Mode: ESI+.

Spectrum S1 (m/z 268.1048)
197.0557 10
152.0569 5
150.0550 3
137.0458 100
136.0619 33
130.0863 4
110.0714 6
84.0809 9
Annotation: Mass differences fit C5H8O4 to 136.0619. Fragment formulas: 197.0557 C8H9N2O4+, 137.0458 C5H5N4O+, 136.0619 C5H6N5+. Likely Adenosine, Nc1ncnc2c1ncn2C1OC(CO)C(O)C1O (C10H13N5O4, [M+H]+). Likely class: Purine nucleosides. Retention time: 24 s.
Possible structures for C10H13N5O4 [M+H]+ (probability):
Adenosine, Nc1ncnc2c1ncn2C1OC(CO)C(O)C1O: 0.70
something else: 0.30

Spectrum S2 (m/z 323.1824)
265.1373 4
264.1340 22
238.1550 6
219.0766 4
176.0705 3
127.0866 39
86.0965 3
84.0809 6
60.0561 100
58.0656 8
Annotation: Fragment formulas: 264.1340 C13H18N3O3+, 238.1550 C12H20N3O2+, 127.0866 C6H11N2O+, 58.0656 C3H8N+. Ion formula probably C14H23N6O3+. Retention time: 24 s.

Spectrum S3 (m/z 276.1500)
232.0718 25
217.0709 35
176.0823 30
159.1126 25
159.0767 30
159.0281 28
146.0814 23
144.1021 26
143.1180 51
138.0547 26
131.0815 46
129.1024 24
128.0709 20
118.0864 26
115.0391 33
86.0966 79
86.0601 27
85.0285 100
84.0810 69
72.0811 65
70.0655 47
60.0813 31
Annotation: Fragments with one fitting formula: 86.0966 C5H12N+, 84.0810 C5H10N+, 72.0811 C4H10N+, 70.0655 C4H8N+, 60.0813 C3H10N+. Formula: undetermined. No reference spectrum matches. Retention time: 25 s.

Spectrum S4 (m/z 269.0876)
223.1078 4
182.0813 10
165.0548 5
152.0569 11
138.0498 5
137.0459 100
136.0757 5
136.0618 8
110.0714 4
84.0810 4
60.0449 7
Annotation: Mass differences fit C5H8O4 to 137.0459. Tentatively Inosine, O=c1nc[nH]c2c1ncn2C1OC(CO)C(O)C1O (C10H12N4O5, [M+H]+). Retention time: 26 s.
Possible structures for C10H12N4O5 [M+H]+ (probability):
Inosine, O=c1nc[nH]c2c1ncn2C1OC(CO)C(O)C1O: 0.57
Allopurinol riboside, OCC1OC(n2ncc3c(O)ncnc32)C(O)C1O: 0.17
something else: 0.26

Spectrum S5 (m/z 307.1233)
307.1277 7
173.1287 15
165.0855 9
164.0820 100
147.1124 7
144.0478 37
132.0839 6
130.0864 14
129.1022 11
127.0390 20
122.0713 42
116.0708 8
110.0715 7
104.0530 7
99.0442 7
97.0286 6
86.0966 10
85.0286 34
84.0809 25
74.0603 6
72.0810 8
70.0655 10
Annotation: Ion formula probably C14H19N4O2S+. A better scan would help confirm this. Retention time: 27 s.

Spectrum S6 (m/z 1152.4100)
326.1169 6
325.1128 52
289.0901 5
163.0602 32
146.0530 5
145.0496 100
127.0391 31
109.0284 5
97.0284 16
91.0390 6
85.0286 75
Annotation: Fragments with one fitting formula: 91.0390 C3H7O3+, 85.0286 C4H5O2+. Formula: undetermined. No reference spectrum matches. Retention time: 27 s.

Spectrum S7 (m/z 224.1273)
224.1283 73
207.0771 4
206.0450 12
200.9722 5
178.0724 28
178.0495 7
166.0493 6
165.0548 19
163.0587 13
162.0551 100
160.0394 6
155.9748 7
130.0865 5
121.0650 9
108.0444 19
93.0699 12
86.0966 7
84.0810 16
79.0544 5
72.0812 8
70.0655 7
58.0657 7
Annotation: Mass differences fit C3H9N to 165.0548. Ion formula probably C12H18NO3+. Retention time: 28 s.

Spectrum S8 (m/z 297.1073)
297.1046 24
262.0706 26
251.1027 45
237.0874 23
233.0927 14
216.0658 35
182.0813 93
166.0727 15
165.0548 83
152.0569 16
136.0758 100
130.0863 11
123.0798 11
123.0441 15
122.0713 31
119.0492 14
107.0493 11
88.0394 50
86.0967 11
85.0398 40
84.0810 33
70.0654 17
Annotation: Mass differences fit H2O + NH3 to 262.0706, CH2O2 to 251.1027, C2H4O2 to 237.0874, CH2O2 + H2O to 233.0927. Peaks explained: 251.1027 C12H15N2O4+, 182.0813 C9H12NO3+, 165.0548 C9H9O3+, 136.0758 C8H10NO+, 88.0394 C3H6NO2+, 85.0398 C3H5N2O+. Likely Aspartyltyrosine, NC(CC(=O)O)C(=O)NC(Cc1ccc(O)cc1)C(=O)O or a close isomer (C13H16N2O6, [M+H]+). Likely class: Carboxylic acids and derivatives. Retention time: 28 s.
Possible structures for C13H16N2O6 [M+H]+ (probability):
Aspartyltyrosine, NC(CC(=O)O)C(=O)NC(Cc1ccc(O)cc1)C(=O)O: 0.70
NC(CC(=O)NC(Cc1ccc(O)cc1)C(=O)O)C(=O)O: 0.04
something else: 0.26

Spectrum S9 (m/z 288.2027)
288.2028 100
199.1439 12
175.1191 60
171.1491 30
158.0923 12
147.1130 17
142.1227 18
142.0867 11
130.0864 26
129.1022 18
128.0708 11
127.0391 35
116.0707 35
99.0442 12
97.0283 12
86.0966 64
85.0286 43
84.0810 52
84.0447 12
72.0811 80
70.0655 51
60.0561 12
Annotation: Peaks explained: 175.1191 C6H15N4O2+, 86.0966 C5H12N+, 84.0810 C5H10N+, 72.0811 C4H10N+. C12H26N5O3+; most likely C12H25N5O3 as [M+H]+. No structure assigned. Retention time: 29 s.

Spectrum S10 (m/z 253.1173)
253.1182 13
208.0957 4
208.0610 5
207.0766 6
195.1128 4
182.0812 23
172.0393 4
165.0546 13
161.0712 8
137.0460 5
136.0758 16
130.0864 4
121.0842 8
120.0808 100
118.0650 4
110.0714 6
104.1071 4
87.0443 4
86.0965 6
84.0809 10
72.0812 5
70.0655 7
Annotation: Assigned ions: 182.0812 C9H12NO3+, 165.0546 C9H9O3+, 136.0758 C8H10NO+, 120.0808 C8H10N+. Tentatively H-Phe-Ser-OH, NC(Cc1ccccc1)C(=O)NC(CO)C(=O)O or a related isomer (C12H16N2O4, [M+H]+). Likely class: Carboxylic acids and derivatives. Retention time: 29 s.
Possible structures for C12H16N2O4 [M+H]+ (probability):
H-Phe-Ser-OH, NC(Cc1ccccc1)C(=O)NC(CO)C(=O)O: 0.40
CC(N)C(=O)NC(Cc1ccc(O)cc1)C(=O)O: 0.07
something else: 0.53

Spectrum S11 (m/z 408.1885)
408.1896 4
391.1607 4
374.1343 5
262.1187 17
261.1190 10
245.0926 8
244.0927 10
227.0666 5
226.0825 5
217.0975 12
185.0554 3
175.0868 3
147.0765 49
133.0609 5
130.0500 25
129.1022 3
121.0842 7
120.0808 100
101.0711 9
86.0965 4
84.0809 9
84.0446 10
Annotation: Likely Phe-Asn-Gln, NC(=O)CCC(NC(=O)C(CC(N)=O)NC(=O)C(N)Cc1ccccc1)C(=O)O or a close isomer (C18H25N5O6, [M+H]+). Likely class: Polypeptides. Retention time: 29 s.
Possible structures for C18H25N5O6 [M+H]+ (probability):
Phe-Asn-Gln, NC(=O)CCC(NC(=O)C(CC(N)=O)NC(=O)C(N)Cc1ccccc1)C(=O)O: 0.76
something else: 0.24

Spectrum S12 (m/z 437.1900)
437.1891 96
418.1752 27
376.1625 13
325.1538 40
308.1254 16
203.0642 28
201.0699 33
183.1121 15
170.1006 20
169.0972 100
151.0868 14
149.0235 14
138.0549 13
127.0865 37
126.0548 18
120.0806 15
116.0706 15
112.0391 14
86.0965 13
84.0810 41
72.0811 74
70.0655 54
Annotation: Fragments with one fitting formula: 120.0806 C8H10N+, 116.0706 C5H10NO2+, 84.0810 C5H10N+, 72.0811 C4H10N+, 70.0655 C4H8N+. Formula candidates: C25H29N2O3S+, score 0.10. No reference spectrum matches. Retention time: 29 s.

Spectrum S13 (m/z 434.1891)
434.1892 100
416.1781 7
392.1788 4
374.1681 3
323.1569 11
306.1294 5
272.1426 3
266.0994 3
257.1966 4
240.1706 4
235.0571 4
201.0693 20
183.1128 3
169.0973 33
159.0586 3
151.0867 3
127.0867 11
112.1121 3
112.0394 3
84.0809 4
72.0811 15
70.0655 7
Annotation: Mass differences fit H2O to 416.1781, C2H2O to 392.1788. Peaks explained: 169.0973 C8H13N2O2+, 127.0867 C6H11N2O+, 72.0811 C4H10N+. C17H32N5O4S2+; most likely C17H31N5O4S2 as [M+H]+. No structure assigned. Likely class: Carboxylic acids and derivatives. Retention time: 30 s.

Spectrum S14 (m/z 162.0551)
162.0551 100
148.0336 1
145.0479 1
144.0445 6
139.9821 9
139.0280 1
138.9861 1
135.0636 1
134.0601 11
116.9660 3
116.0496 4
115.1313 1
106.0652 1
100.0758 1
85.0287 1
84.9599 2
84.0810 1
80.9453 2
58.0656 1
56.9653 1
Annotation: Mass differences fit H2O to 144.0445, CO to 134.0601, CH2O2 to 116.0496. Main product ions: 144.0445 C9H6NO+, 134.0601 C8H8NO+, 116.0496 C8H6N+, 106.0652 C7H8N+, 85.0287 C4H5O2+. C9H8NO2+; most likely C9H7NO2 as [M+H]+. No structure assigned. Retention time: 30 s.
Possible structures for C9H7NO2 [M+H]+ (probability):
2,4-Quinolinediol, Oc1cc(O)c2ccccc2n1: 0.13
2,3-dihydroisoquinoline-1,4-dione, O=C1CNC(=O)c2ccccc21: 0.04
quinoline-2,6-diol, Oc1ccc2nc(O)ccc2c1: 0.03
1,2-dihydroisoquinoline-3,4-dione, O=C1NCc2ccccc2C1=O: 0.03
something else: 0.77

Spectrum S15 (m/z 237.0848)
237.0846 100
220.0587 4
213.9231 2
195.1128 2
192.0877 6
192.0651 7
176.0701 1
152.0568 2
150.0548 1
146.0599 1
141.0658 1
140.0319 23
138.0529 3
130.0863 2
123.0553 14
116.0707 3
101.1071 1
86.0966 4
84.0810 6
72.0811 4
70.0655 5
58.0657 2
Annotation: Mass differences fit NH3 to 220.0587. Peaks explained: 140.0319 C4H7NNaO3+, 123.0553 C6H7N2O+, 84.0810 C5H10N+. Ion formula probably C9H14N2NaO4+. Retention time: 30 s.

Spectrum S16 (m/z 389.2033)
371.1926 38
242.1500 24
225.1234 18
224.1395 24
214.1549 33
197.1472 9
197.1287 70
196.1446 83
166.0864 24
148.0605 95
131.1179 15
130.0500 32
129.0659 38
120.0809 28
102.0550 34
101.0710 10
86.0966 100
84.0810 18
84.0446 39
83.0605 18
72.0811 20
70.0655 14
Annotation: Mass differences fit H2O to 371.1926. Assigned ions: 148.0605 C5H10NO4+, 86.0966 C5H12N+. Tentatively Gln-Leu-Glu, CC(C)CC(NC(=O)C(N)CCC(N)=O)C(=O)NC(CCC(=O)O)C(=O)O or a related isomer (C16H28N4O7, [M+H]+). Retention time: 30 s.
Possible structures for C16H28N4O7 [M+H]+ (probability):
Gln-Leu-Glu, CC(C)CC(NC(=O)C(N)CCC(N)=O)C(=O)NC(CCC(=O)O)C(=O)O: 0.41
Gln-Ile-Glu, CCC(C)C(NC(=O)C(N)CCC(N)=O)C(=O)NC(CCC(=O)O)C(=O)O: 0.04
something else: 0.55

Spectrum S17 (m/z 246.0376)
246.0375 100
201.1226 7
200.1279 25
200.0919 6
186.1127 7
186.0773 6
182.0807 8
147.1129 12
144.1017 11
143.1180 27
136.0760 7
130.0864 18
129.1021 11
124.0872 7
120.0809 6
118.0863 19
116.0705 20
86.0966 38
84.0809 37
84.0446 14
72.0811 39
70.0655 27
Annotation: Ion formula C10H9NNaO5+; adduct and structure open. This ion alone may not settle the call. Some main peaks are unassigned, so the spectrum may be mixed. Retention time: 31 s.

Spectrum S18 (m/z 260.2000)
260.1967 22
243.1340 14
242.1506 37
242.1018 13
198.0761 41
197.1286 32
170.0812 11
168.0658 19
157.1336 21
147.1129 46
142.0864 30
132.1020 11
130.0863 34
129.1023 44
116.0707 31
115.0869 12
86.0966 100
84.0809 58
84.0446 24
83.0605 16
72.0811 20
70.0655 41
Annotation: Fragments with one fitting formula: 86.0966 C5H12N+, 84.0809 C5H10N+, 84.0446 C4H6NO+, 72.0811 C4H10N+, 70.0655 C4H8N+. Formula: undetermined. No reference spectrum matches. Retention time: 31 s.

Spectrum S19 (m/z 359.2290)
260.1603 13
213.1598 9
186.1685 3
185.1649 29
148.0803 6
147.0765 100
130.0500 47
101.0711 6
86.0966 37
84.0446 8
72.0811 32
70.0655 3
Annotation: Fragment formulas: 147.0765 C5H11N2O3+, 130.0500 C5H8NO3+, 86.0966 C5H12N+, 72.0811 C4H10N+. C16H31N4O5+; most likely C16H30N4O5 as [M+H]+. No structure assigned. Likely class: Polypeptides. Retention time: 33 s.
Possible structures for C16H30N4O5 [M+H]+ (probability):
Val-Leu-Gln, CC(C)CC(NC(=O)C(N)C(C)C)C(=O)NC(CCC(N)=O)C(=O)O: 0.21
Val-Ile-Gln, CCC(C)C(NC(=O)C(N)C(C)C)C(=O)NC(CCC(N)=O)C(=O)O: 0.12
something else: 0.67

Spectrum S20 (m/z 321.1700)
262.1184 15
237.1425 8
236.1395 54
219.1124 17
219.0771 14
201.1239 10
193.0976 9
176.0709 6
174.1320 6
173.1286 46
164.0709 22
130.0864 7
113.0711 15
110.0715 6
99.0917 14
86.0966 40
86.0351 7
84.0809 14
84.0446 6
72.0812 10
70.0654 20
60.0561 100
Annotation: Fragments with one fitting formula: 113.0711 C5H9N2O+, 99.0917 C5H11N2+, 86.0966 C5H12N+, 84.0809 C5H10N+, 70.0654 C4H8N+. Formula: undetermined. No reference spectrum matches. Retention time: 33 s.

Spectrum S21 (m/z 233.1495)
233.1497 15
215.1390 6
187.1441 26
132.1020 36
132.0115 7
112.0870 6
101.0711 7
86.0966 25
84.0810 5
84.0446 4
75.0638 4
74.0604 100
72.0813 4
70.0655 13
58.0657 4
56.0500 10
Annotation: Mass differences fit CH2O2 to 187.1441. C10H21N2O4+; most likely C10H20N2O4 as [M+H]+. No structure assigned. Likely class: Carboxylic acids and derivatives. Retention time: 34 s.
Possible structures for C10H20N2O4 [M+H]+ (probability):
Threonylleucine, CC(C)CC(NC(=O)C(N)C(C)O)C(=O)O: 0.30
Thr-Ile, CCC(C)C(NC(=O)C(N)C(C)O)C(=O)O: 0.10
something else: 0.60

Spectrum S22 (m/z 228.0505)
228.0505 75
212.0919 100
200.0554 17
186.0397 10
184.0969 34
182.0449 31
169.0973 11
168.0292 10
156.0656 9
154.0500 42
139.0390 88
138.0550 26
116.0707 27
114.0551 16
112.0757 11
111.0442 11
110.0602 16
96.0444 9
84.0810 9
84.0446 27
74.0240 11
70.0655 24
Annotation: Mass differences fit CO to 200.0554, C2H2O to 186.0397, CH2O2 to 182.0449, C2H2O3 to 154.0500. Main product ions: 200.0554 C8H10NO5+, 182.0449 C8H8NO4+, 154.0500 C7H8NO3+, 139.0390 C7H7O3+, 138.0550 C7H8NO2+, 84.0446 C4H6NO+. C9H10NO6+; most likely C9H9NO6 as [M+H]+. No structure assigned. Retention time: 35 s.

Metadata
Species: Mus musculus
Acquired on: Q Exactive
Preparation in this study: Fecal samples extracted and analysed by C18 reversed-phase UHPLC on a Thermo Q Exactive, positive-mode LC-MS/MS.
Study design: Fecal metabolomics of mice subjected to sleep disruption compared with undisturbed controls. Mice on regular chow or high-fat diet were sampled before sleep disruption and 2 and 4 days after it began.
Sample metadata: latitude and longitude as deposited: 42.06 N, 87.67 W; strain: C57BL/6N; time: day 4 of sleep disruption; medium: regular chow diet; treatment: control (no sleep disruption); method: C18 RP UHPLC, Q Exactive, positive mode; material: feces
Project: ONR MouseStudy
